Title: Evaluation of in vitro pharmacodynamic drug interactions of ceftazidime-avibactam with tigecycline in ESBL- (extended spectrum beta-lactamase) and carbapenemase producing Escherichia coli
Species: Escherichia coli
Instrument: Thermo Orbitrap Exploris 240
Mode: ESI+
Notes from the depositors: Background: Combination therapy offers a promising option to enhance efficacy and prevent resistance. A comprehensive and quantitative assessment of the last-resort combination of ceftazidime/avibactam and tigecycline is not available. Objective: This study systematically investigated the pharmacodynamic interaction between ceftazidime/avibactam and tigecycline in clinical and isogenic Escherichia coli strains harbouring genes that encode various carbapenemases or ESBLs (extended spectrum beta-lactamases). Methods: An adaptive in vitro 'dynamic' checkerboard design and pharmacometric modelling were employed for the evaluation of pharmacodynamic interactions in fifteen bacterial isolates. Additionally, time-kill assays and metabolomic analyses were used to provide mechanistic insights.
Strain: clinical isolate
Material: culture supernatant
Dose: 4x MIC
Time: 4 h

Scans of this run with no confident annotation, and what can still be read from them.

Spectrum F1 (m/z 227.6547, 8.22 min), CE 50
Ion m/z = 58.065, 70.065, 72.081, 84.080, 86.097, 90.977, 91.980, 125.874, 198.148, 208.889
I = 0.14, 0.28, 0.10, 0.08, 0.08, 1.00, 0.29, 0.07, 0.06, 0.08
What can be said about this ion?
No formula scored well. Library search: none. The spectrum may be mixed.

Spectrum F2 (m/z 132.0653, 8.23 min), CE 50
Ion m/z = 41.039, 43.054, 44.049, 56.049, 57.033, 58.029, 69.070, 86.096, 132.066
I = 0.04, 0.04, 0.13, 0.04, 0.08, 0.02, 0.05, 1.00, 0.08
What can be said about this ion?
Fragment formulas: 57.033 C3H5O+, 44.049 C2H6N+, 43.054 C3H7+. Composition C5H10NO3+; not identified further. Some main peaks are unassigned, so the spectrum may be mixed. The spectrum may be mixed.

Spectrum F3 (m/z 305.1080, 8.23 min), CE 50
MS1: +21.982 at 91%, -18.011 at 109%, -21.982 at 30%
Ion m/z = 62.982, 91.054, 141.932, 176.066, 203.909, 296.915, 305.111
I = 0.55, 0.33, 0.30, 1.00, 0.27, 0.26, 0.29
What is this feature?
Losses from the precursor: C5H7NO3 to 176.066. Ion formula probably C12H22N2O3PS+. A better scan would help confirm this.
